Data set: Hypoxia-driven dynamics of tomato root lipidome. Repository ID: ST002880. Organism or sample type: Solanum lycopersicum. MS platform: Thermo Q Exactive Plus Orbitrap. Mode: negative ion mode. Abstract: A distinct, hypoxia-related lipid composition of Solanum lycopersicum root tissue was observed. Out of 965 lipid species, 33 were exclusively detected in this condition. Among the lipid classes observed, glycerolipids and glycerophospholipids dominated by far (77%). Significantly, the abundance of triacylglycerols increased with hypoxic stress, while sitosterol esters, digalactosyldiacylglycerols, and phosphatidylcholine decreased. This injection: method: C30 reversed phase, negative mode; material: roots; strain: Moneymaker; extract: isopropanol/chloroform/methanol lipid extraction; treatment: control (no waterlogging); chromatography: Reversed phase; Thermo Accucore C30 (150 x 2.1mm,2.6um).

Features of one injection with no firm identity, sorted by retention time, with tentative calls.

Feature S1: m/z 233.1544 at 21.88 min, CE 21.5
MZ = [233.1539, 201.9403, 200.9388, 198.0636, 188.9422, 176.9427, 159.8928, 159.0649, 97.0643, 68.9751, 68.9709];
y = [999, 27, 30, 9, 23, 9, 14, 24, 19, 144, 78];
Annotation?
Reads as inorganic or metal-containing ion. A better scan would help confirm this. Estimated probability 0.78.

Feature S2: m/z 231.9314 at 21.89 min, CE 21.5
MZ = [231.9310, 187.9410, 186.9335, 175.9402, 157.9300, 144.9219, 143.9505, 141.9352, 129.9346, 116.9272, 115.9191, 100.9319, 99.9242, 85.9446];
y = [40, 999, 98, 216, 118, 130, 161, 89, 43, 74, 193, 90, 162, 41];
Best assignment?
Reads as inorganic or metal-containing ion. Estimated probability 0.80.

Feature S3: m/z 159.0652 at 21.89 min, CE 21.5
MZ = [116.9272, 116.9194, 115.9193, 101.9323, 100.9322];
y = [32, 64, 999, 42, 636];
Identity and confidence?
Reads as inorganic or metal-containing ion. Estimated probability 0.80. The spectrum may be mixed.

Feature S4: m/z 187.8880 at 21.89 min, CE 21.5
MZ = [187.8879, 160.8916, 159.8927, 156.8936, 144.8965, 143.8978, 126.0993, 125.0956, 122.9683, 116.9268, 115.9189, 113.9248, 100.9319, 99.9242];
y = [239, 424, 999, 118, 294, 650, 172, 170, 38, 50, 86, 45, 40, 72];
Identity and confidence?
Reads as inorganic or metal-containing ion. Estimated probability 0.80.

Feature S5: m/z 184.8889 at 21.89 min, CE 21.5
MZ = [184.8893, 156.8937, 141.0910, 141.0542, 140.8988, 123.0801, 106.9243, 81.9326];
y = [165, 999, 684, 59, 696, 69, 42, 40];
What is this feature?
Losses from the precursor: CO to 156.8937, CO2 to 140.8988. No confident formula. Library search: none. The spectrum may be mixed.

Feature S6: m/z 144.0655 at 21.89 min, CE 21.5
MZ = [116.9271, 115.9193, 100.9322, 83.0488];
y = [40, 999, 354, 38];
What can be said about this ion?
Reads as inorganic or metal-containing ion. Estimated probability 0.80.

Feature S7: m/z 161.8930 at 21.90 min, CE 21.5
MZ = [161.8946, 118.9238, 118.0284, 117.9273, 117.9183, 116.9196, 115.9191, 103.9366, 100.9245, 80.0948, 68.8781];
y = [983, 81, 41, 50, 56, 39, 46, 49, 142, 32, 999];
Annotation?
Reads as inorganic or metal-containing ion. Estimated probability 0.65. The spectrum may be mixed.

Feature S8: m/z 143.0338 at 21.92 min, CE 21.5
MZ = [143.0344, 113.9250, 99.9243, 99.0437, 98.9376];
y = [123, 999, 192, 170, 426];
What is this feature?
Reads as inorganic or metal-containing ion. Estimated probability 0.80. The spectrum may be mixed.

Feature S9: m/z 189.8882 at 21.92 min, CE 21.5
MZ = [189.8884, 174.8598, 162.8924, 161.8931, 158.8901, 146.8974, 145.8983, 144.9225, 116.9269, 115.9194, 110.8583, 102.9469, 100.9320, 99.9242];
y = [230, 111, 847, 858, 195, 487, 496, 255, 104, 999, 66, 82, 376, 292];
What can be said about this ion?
Reads as inorganic or metal-containing ion. Estimated probability 0.80. The spectrum may be mixed.

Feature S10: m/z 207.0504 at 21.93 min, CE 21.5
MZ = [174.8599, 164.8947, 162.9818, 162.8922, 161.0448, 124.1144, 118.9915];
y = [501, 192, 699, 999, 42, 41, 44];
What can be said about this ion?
Reads as inorganic or metal-containing ion. Estimated probability 0.80. The spectrum may be mixed.

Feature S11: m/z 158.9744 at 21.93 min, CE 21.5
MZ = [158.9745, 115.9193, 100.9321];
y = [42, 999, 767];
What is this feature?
Reads as inorganic or metal-containing ion. Estimated probability 0.80.

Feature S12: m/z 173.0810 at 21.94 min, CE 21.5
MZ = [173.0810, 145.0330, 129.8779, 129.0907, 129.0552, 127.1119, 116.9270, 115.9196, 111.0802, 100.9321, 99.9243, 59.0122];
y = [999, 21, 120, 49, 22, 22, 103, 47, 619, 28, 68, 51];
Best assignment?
Reads as inorganic or metal-containing ion. A better scan would help confirm this. Estimated probability 0.78.

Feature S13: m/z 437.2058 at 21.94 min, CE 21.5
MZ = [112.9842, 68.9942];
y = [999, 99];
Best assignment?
Ion formula probably C23H30N2NaO5-. Another ion of the same compound would help confirm this.

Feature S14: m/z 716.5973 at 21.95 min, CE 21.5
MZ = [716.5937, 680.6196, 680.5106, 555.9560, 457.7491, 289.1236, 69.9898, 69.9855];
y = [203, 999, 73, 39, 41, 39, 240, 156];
ion = ["C42H83ClNO5- precursor", "C42H82NO5- (loss of HCl)", "", "", "", "", "", ""]
Annotation?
Probably Cer 42:1;O4, C42H83NO5, as [M+Cl]-. Another ion of the same compound would help confirm this. Estimated probability 0.84.

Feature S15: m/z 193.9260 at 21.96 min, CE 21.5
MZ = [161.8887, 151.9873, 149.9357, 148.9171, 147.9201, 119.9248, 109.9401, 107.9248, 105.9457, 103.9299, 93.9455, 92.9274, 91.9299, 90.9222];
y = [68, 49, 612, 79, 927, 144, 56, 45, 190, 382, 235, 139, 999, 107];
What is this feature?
Reads as inorganic or metal-containing ion. Estimated probability 0.80.

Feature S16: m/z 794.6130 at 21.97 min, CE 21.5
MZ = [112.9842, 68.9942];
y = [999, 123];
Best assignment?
Ion formula probably C44H85NNaO9-. Another ion of the same compound would help confirm this.

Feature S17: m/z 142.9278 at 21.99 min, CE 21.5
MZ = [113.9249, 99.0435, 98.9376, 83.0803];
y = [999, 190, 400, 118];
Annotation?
Reads as inorganic or metal-containing ion. Estimated probability 0.80. The spectrum may be mixed.

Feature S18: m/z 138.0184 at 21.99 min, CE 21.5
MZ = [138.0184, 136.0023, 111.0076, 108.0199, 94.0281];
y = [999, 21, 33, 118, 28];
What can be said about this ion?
Reads as inorganic or metal-containing ion. A better scan would help confirm this. Estimated probability 0.78.

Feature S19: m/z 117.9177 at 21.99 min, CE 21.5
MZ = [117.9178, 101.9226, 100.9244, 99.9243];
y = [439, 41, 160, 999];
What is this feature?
Reads as inorganic or metal-containing ion. A better scan would help confirm this. Estimated probability 0.78. The spectrum may be mixed.

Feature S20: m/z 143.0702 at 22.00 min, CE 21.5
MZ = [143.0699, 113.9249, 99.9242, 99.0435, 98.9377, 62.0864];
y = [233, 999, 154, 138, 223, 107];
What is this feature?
Reads as inorganic or metal-containing ion. Estimated probability 0.80. The spectrum may be mixed.

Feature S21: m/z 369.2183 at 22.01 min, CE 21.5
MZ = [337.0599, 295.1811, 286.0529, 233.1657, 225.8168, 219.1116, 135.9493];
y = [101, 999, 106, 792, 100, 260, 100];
ion = ["", "C19H23N2O- (loss of C3H6O2)", "", "C14H21N2O- (loss of C8H8O2)", "", "", ""]
Identity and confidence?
Ion formula probably C22H29N2O3-. A better scan would help confirm this. Estimated probability 0.82.

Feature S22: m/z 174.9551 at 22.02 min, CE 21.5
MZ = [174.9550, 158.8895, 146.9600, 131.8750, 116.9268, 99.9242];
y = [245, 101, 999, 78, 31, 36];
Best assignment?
Reads as inorganic or metal-containing ion. A better scan would help confirm this. Estimated probability 0.78.

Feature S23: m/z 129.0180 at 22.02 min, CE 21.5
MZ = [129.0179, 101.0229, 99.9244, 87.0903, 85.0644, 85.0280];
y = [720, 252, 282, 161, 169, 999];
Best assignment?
Reads as inorganic or metal-containing ion. A better scan would help confirm this. Estimated probability 0.78. The spectrum may be mixed.

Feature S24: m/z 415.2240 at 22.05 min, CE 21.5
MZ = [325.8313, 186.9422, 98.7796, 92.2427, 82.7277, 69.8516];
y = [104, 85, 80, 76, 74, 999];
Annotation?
Ion formula probably C23H31N2O5-. Another ion of the same compound would help confirm this. Much of the strong signal is not assigned to this ion.

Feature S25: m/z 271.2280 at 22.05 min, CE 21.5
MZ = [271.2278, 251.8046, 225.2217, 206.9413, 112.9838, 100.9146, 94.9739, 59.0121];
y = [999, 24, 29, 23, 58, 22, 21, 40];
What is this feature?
Ion formula probably C16H31O3-.

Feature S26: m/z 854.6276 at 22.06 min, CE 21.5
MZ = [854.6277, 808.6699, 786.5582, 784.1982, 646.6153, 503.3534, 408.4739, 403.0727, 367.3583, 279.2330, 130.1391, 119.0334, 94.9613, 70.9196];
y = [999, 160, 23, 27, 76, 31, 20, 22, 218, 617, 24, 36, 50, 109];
ion = ["C48H89NO9P- precursor", "", "", "", "C42H80NO3-", "", "", "", "C24H47O2-", "C18H31O2-", "", "", "", ""]
Identity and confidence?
Ion formula probably C48H89NO9P-. Estimated probability 0.66.

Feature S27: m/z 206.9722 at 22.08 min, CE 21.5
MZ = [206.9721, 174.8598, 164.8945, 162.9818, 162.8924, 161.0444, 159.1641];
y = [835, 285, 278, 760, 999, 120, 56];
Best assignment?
Reads as inorganic or metal-containing ion. Estimated probability 0.80. The spectrum may be mixed.

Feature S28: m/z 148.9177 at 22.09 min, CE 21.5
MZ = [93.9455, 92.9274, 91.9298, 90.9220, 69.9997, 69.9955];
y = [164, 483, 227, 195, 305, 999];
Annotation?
Reads as inorganic or metal-containing ion. Estimated probability 0.80. The spectrum may be mixed.

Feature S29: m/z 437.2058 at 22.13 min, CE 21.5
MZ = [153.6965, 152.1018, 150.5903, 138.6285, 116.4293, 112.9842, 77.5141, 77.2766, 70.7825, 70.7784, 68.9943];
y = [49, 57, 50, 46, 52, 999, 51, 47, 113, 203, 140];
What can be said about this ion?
Ion formula probably C23H30N2NaO5-. Another ion of the same compound would help confirm this.
